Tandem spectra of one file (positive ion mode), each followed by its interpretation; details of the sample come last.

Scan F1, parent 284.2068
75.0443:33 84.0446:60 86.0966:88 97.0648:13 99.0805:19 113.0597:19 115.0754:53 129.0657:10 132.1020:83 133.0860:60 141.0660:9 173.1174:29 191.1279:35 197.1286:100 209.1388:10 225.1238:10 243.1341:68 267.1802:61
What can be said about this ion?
Tentative composition C12H30NO6+. A better scan would help confirm this. Estimated probability 0.81. Eluted at 1.8 min.
Peaks:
  m/z 75.0443 C3H7O2+
  m/z 97.0648 C6H9O+
  m/z 99.0805 C6H11O+
  m/z 113.0597 C6H9O2+
  m/z 115.0754 C6H11O2+
  m/z 133.0860 C6H13O3+
  m/z 173.1174 C9H17O3+
  m/z 191.1279 C9H19O4+ loss of C3H11NO2
  m/z 209.1388 C9H21O5+ loss of C3H9NO
  m/z 267.1802 C12H27O6+ loss of NH3

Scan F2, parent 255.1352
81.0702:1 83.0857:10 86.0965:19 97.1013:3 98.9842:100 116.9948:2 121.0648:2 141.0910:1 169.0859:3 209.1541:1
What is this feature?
By mass alone: 86.0965 C5H12N+, 83.0857 C6H11+. Eluted at 2.5 min.

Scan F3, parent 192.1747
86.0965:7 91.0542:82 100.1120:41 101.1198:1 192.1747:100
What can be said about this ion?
Tentatively Benzyl-triethylammonium, CC[N+](CC)(CC)Cc1ccccc1 or a related isomer (C13H22N, [M]+). Class: Benzene and substituted derivatives. Estimated probability 0.68. Eluted at 1.3 min.
Structure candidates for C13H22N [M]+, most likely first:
  Benzyl-triethylammonium, CC[N+](CC)(CC)Cc1ccccc1 47%
  not listed 53%
Peaks:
  m/z 86.0965 C5H12N+
  m/z 91.0542 C7H7+
  m/z 100.1120 C6H14N+ loss of C7H8
  m/z 192.1747 precursor

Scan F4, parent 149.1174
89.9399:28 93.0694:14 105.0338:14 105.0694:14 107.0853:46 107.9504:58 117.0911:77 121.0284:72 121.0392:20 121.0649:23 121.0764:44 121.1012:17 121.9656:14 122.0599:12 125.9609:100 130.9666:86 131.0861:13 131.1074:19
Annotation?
Tentative composition C7H17O3+. A better scan would help confirm this. Eluted at 1.5 min.

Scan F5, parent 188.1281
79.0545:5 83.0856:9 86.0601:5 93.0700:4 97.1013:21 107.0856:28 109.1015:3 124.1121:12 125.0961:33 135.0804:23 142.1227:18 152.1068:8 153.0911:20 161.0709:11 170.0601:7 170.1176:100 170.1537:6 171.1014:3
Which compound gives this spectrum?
[M+H]+ of C9H17NO3; best candidate, uncertain: 9-amino-9-oxononanoic acid, NC(=O)CCCCCCCC(=O)O. Class: Fatty Acyls. Estimated probability 0.53. Eluted at 2.0 min.
Structure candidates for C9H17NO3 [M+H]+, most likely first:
  9-amino-9-oxononanoic acid, NC(=O)CCCCCCCC(=O)O 53%
  8-amino-7-oxononanoic acid, CC(N)C(=O)CCCCCC(=O)O 7%
  8-amino-2-methyl-8-oxooctanoic acid, CC(CCCCCC(N)=O)C(=O)O 5%
  not listed 35%
Peaks:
  m/z 79.0545 C6H7+
  m/z 83.0856 C6H11+
  m/z 86.0601 C4H8NO+
  m/z 93.0700 C7H9+ loss of C2H9NO3
  m/z 97.1013 C7H13+ loss of C2H5NO3
  m/z 107.0856 C8H11+ loss of CH7NO3
  m/z 124.1121 C8H14N+ loss of CH2O2 + H2O
  m/z 125.0961 C8H13O+ loss of CH5NO2
  m/z 135.0804 C9H11O+ loss of 2 H2O + NH3
  m/z 142.1227 C8H16NO+ loss of CH2O2
  m/z 152.1068 C9H14NO+ loss of 2 H2O
  m/z 153.0911 C9H13O2+ loss of H2O + NH3
  m/z 170.1176 C9H16NO2+ loss of H2O

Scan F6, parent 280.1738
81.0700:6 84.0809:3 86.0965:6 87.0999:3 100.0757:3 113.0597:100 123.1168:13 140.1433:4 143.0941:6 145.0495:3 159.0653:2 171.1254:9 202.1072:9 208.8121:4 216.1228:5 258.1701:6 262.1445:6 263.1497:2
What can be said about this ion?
Tentative composition C12H26NO6+. Estimated probability 0.57. Eluted at 2.5 min.
Structure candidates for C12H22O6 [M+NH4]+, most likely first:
  O=C(OCCOCCOCCOCCO)C1CC1 (in silico) 11%
  CC=CC(=O)OCCOCCOCCOCCO 3%
  C=C(C)C(=O)OCCOCCOCCOCCO 3%
  not listed 83%
Peaks:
  m/z 81.0700 C6H9+
  m/z 113.0597 C6H9O2+
  m/z 123.1168 C9H15+
  m/z 202.1072 C9H16NO4+ loss of C3H10O2
  m/z 216.1228 C10H18NO4+ loss of C2H8O2

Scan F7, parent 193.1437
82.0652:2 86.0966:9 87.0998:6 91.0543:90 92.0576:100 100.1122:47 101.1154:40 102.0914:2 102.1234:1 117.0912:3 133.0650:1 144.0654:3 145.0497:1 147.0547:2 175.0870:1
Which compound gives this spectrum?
The ion is C9H21O4+. A better scan would help confirm this. Eluted at 1.8 min.

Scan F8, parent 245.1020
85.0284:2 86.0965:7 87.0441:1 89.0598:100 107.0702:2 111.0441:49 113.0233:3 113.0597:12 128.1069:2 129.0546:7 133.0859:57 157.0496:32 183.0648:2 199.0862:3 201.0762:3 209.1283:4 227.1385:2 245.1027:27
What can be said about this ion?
Tentative composition C11H17O6+. Estimated probability 0.51. Eluted at 2.0 min.
Peaks:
  m/z 89.0598 C4H9O2+
  m/z 111.0441 C6H7O2+
  m/z 113.0597 C6H9O2+
  m/z 129.0546 C6H9O3+
  m/z 133.0859 C6H13O3+
  m/z 157.0496 C7H9O4+ loss of C4H8O2
  m/z 245.1027 precursor

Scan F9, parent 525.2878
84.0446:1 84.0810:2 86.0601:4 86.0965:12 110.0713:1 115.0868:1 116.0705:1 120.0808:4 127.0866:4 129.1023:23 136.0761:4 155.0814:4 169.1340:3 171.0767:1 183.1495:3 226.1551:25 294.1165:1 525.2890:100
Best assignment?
By mass alone: 171.0767 C7H11N2O3+, 169.1340 C9H17N2O+, 155.0814 C7H11N2O2+, 136.0761 C8H10NO+, 129.1023 C6H13N2O+, 127.0866 C6H11N2O+, 120.0808 C8H10N+, 116.0705 C5H10NO2+, 115.0868 C5H11N2O+, 86.0965 C5H12N+, 86.0601 C4H8NO+, 84.0810 C5H10N+, 84.0446 C4H6NO+. Eluted at 2.2 min.

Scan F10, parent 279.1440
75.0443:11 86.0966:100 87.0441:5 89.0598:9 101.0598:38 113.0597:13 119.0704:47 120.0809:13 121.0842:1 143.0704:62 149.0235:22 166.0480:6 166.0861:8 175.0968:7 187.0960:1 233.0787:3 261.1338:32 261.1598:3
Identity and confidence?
Ranked ion formulas (unconfirmed): C13H19N4O3+, score 0.17. Precursor loses H2O to 261.1338. By mass alone: 143.0704 C7H11O3+, 120.0809 C8H10N+, 119.0704 C5H11O3+, 113.0597 C6H9O2+, 101.0598 C5H9O2+, 89.0598 C4H9O2+, 87.0441 C4H7O2+, 86.0966 C5H12N+, 75.0443 C3H7O2+. Eluted at 2.0 min.

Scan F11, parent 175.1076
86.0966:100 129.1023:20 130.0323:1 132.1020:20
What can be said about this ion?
Tentatively 2-(carbamoylamino)-3-methylpentanoic acid, CCC(C)C(NC(N)=O)C(=O)O or a related isomer (C7H14N2O3, [M+H]+). Class: Carboxylic acids and derivatives. Estimated probability 0.51. Eluted at 1.5 min.
Structure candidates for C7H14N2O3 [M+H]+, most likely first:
  2-(carbamoylamino)-3-methylpentanoic acid, CCC(C)C(NC(N)=O)C(=O)O 40%
  CC(C)CC(NC(N)=O)C(=O)O 4%
  not listed 56%
Peaks:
  m/z 86.0966 C5H12N+ loss of C2H3NO3
  m/z 129.1023 C6H13N2O+ loss of CH2O2
  m/z 132.1020 C6H14NO2+ loss of HNCO

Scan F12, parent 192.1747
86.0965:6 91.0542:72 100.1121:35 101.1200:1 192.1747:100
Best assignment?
Tentatively Benzyl-triethylammonium, CC[N+](CC)(CC)Cc1ccccc1 or a related isomer (C13H22N, [M]+). Class: Benzene and substituted derivatives. Estimated probability 0.68. Eluted at 2.2 min.
Structure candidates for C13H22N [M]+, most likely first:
  Benzyl-triethylammonium, CC[N+](CC)(CC)Cc1ccccc1 47%
  not listed 53%
Peaks:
  m/z 86.0965 C5H12N+
  m/z 91.0542 C7H7+
  m/z 100.1121 C6H14N+ loss of C7H8
  m/z 192.1747 precursor

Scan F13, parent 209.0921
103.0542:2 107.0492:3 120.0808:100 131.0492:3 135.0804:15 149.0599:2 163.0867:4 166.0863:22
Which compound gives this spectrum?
[M+H]+ of C10H12N2O3, probably N-carbamoylphenylalanine, NC(=O)NC(Cc1ccccc1)C(=O)O. Class: Carboxylic acids and derivatives. Estimated probability 0.74. Eluted at 1.9 min.
Structure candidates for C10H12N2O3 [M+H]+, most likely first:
  N-carbamoylphenylalanine, NC(=O)NC(Cc1ccccc1)C(=O)O 74%
  not listed 26%
Peaks:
  m/z 120.0808 C8H10N+ phenylalanine immonium
  m/z 135.0804 C9H11O+ loss of CH2N2O2
  m/z 166.0863 C9H12NO2+ loss of HNCO

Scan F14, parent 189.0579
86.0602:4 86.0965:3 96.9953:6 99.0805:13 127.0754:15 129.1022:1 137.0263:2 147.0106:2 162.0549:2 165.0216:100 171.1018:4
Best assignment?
By mass alone: 127.0754 C7H11O2+, 99.0805 C6H11O+. Eluted at 1.8 min.

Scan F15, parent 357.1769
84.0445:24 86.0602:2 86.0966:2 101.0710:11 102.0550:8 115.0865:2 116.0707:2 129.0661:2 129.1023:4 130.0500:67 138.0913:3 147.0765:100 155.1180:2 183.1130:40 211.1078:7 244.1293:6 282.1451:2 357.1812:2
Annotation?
Likely formula C15H24N4O6 ([M+H]+, ion C15H25N4O6+). Estimated probability 0.88. Eluted at 0.6 min.
Structure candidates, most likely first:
  CC(C)C(NC(=O)C1CCC(=O)N1)C(=O)NC(CCC(N)=O)C(=O)O as [M+H]+ (in silico) 15%
  Glu-Val-Gln, CC(C)C(NC(=O)C(N)CCC(=O)O)C(=O)NC(CCC(N)=O)C(=O)O as [M+H-H2O]+ 8%
  not listed 77%
Peaks:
  m/z 84.0445 C4H6NO+
  m/z 101.0710 C4H9N2O+
  m/z 102.0550 C4H8NO2+
  m/z 129.1023 C6H13N2O+
  m/z 130.0500 C5H8NO3+
  m/z 147.0765 C5H11N2O3+
  m/z 183.1130 C9H15N2O2+
  m/z 211.1078 C10H15N2O3+
  m/z 244.1293 C10H18N3O4+

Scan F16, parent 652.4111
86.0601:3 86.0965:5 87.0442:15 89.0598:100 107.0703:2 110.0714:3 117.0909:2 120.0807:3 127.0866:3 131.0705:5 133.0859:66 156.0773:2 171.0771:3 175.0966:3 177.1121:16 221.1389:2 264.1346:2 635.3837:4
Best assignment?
Tentative composition C28H62NO15+. Class: Organooxygen compounds. Estimated probability 0.90. Eluted at 2.4 min.
Peaks:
  m/z 87.0442 C4H7O2+
  m/z 89.0598 C4H9O2+
  m/z 131.0705 C6H11O3+
  m/z 133.0859 C6H13O3+
  m/z 177.1121 C8H17O4+
  m/z 635.3837 C28H59O15+ loss of NH3

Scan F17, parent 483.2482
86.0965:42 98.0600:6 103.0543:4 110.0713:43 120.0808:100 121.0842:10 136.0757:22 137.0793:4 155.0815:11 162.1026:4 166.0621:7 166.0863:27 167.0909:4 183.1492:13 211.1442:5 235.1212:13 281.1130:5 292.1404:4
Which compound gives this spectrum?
By mass alone: 155.0815 C7H11N2O2+, 136.0757 C8H10NO+, 120.0808 C8H10N+, 110.0713 C5H8N3+, 98.0600 C5H8NO+, 86.0965 C5H12N+. Eluted at 2.3 min.

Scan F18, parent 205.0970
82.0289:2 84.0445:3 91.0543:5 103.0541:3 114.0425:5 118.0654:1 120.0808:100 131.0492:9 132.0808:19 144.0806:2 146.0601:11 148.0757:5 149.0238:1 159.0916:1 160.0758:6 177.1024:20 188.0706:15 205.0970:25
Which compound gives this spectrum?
Tentatively O=C1CNC(=O)C(Cc2ccccc2)N1 or a related isomer (C11H12N2O2, [M+H]+). Class: Carboxylic acids and derivatives. Estimated probability 0.57. Eluted at 1.2 min.
Structure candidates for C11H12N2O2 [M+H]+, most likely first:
  O=C1CNC(=O)C(Cc2ccccc2)N1 57%
  not listed 43%
Peaks:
  m/z 91.0543 C7H7+
  m/z 120.0808 C8H10N+ loss of C3H3NO2
  m/z 131.0492 C9H7O+ loss of C2H6N2O
  m/z 132.0808 C9H10N+ loss of C2H3NO2
  m/z 146.0601 C9H8NO+ loss of C2H5NO
  m/z 148.0757 C9H10NO+ loss of C2H3NO
  m/z 160.0758 C10H10NO+ loss of CH3NO
  m/z 177.1024 C10H13N2O+ loss of CO
  m/z 188.0706 C11H10NO2+ loss of NH3
  m/z 205.0970 precursor

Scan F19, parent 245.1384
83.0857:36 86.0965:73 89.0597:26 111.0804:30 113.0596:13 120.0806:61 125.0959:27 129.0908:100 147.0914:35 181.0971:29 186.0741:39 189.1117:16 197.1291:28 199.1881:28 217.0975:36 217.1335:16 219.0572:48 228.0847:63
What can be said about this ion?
Precursor loses C6H10O5 to 83.0857. By mass alone: 147.0914 C9H11N2+, 129.0908 C7H13O2+, 125.0959 C8H13O+, 120.0806 C8H10N+, 113.0596 C6H9O2+, 111.0804 C7H11O+, 89.0597 C4H9O2+, 86.0965 C5H12N+, 83.0857 C6H11+. Eluted at 2.5 min.

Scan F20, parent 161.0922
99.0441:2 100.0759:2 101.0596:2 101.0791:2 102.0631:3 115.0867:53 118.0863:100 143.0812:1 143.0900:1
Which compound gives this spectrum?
[M+H]+ of C6H12N2O3, probably N-carbamoyl-valine, CC(C)C(NC(N)=O)C(=O)O. Class: Carboxylic acids and derivatives. Estimated probability 0.79. Eluted at 0.6 min.
Structure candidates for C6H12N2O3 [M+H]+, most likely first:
  N-carbamoyl-valine, CC(C)C(NC(N)=O)C(=O)O 79%
  not listed 21%
Peaks:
  m/z 115.0867 C5H11N2O+ loss of CH2O2
  m/z 118.0863 C5H12NO2+ loss of HNCO

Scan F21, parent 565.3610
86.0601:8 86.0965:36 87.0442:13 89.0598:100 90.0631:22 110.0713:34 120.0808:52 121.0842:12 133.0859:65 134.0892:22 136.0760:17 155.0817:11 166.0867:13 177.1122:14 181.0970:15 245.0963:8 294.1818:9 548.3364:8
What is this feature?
The ion is C24H54NO13+. The selected precursor is its M+1 isotope peak. Estimated probability 0.92. Eluted at 2.3 min.

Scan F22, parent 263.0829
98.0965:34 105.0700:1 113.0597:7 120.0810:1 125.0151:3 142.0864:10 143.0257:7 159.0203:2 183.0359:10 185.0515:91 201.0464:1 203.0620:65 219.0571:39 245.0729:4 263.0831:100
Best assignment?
Precursor loses C2H4O2 to 203.0620. By mass alone: 142.0864 C7H12NO2+, 98.0965 C6H12N+. Eluted at 2.4 min.

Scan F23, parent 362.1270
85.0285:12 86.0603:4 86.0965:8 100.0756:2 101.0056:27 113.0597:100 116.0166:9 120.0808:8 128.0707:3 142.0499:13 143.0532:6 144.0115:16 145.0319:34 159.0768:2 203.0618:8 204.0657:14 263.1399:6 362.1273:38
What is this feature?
By mass alone: 142.0499 C6H8NO3+, 120.0808 C8H10N+, 113.0597 C6H9O2+, 86.0965 C5H12N+, 85.0285 C4H5O2+. Eluted at 2.4 min.

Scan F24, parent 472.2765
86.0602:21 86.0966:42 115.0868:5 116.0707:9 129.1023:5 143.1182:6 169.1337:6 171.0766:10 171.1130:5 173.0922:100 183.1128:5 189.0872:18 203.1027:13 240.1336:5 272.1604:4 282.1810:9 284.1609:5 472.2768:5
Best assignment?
Ranked ion formulas (unconfirmed): C21H38N5O7+, score 0.20. By mass alone: 173.0922 C7H13N2O3+, 171.0766 C7H11N2O3+, 169.1337 C9H17N2O+, 143.1182 C7H15N2O+, 116.0707 C5H10NO2+, 115.0868 C5H11N2O+, 86.0966 C5H12N+, 86.0602 C4H8NO+. Eluted at 1.9 min.

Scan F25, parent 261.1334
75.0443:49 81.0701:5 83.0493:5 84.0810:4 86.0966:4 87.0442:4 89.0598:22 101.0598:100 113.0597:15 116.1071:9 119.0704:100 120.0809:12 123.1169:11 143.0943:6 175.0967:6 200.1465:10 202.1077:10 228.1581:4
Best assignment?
Ranked ion formulas (unconfirmed): C12H21O6+, score 0.54. The first would be C12H20O6 as [M+H]+. Assuming C12H21O6+: assigned ions: 175.0967 C8H15O4+, 123.1169 C9H15+, 119.0704 C5H11O3+, 113.0597 C6H9O2+, 101.0598 C5H9O2+, 89.0598 C4H9O2+, 87.0442 C4H7O2+, 83.0493 C5H7O+, 81.0701 C6H9+, 75.0443 C3H7O2+. Eluted at 2.0 min.

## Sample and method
Organism or sample type: Homo sapiens
Acquired on: Q Exactive
Clinical group: no disease reported
Method: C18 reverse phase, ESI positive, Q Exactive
Extract: methanol-water (1:1)
Material: tooth powder
Title: phase2 1000 teeth
Tags: Teeth, Stains
Repository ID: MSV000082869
